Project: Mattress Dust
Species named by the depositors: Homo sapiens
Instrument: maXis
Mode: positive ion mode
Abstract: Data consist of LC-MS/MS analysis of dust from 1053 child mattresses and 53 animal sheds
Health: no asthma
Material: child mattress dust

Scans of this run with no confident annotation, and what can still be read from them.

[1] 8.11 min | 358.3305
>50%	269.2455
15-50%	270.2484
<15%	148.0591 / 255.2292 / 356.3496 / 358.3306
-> Fragment formulas: 269.2455 C17H33O2+, 255.2292 C16H31O2+. C21H44NO3+; most likely C21H44NO3 as [M]+. No structure assigned. Estimated probability 0.74.
Possible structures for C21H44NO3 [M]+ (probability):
  CCCCCCCCCCCCCC(=O)OCCC[N+](C)(C)CCO (in silico) 13%
  none of these 87%

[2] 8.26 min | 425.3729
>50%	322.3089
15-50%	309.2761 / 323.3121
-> Fragment formulas: 322.3089 C21H40NO+, 309.2761 C20H37O2+. Tentatively CCCCCCCCC=CCCCCCCCC(=O)NCCC[N+](C)(C)CC(=O)[O-] or a related isomer (C25H48N2O3, [M+H]+). Class: Carboxylic acids and derivatives. Estimated probability 0.60.
Possible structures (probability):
  CCCCCCCCC=CCCCCCCCC(=O)NCCC[N+](C)(C)CC(=O)[O-] as [M+H]+ 60%
  CCCCCCCCC=CCCCCCCCC(=O)NCCC[N+](C)(C)CC(=O)O as [M]+ 7%
  none of these 33%

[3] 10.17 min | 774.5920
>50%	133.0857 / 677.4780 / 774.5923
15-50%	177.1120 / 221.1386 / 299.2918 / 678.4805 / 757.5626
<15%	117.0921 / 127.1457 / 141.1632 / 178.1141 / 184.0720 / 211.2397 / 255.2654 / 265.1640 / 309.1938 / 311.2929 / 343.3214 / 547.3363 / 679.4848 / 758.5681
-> Mass differences fit NH3 to 757.5626. Fragments: 177.1120 C8H17O4+, 133.0857 C6H13O3+. Ion formula C39H84NO13+; adduct and structure open. Estimated probability 0.93.

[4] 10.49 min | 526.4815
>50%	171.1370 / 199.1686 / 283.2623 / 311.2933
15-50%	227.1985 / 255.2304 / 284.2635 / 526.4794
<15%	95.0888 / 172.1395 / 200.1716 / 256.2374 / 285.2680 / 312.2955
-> Fragments: 311.2933 C20H39O2+, 283.2623 C18H35O2+, 199.1686 C12H23O2+. Best ion formula, uncertain: C32H64NO4+. Estimated probability 0.79.

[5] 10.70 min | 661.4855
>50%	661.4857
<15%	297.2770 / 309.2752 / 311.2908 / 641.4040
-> Tentatively CCCCCCCCCCCCCCCCOCCOCCOCCOCCOCCOCCOCCOCCOCCO or a related isomer (C34H70O10, [M+Na]+). Class: Organooxygen compounds. This ion alone may not settle the call. Estimated probability 0.51.

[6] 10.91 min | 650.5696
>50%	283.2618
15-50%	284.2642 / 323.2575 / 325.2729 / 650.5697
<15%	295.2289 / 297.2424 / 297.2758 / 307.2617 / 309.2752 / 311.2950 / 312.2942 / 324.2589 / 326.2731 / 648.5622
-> Assigned ions: 325.2729 C20H37O3+, 323.2575 C20H35O3+, 283.2618 C18H35O2+. Best ion formula, uncertain: C40H76NO5+.

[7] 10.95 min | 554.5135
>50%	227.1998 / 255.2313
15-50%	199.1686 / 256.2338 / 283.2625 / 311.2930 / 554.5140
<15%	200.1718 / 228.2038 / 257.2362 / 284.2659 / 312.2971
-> Fragments: 283.2625 C18H35O2+, 255.2313 C16H31O2+, 227.1998 C14H27O2+. Tentatively FAHFA 34:1, CCCCCCC=CCCCCCCCC(=O)OC(CCCCCCCCC)CCCCCCCC(=O)O or a related isomer (C34H64O4, [M+NH4]+). Estimated probability 0.58.

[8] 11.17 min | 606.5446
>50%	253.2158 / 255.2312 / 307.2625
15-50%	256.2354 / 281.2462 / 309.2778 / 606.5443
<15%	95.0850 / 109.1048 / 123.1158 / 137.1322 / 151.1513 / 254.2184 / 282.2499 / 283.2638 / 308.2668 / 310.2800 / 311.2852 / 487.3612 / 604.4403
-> Main product ions: 309.2778 C20H37O2+, 307.2625 C20H35O2+, 281.2462 C18H33O2+, 255.2312 C16H31O2+, 253.2158 C16H29O2+. Best ion formula, uncertain: C38H72NO4+. Estimated probability 0.81.
Possible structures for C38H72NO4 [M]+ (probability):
  CCCCCC=CCC=CCCCCCCCC(=O)OCC[N+](C)(C)CCOC(=O)CCCCCCCCCCCCC (in silico) 21%
  none of these 79%
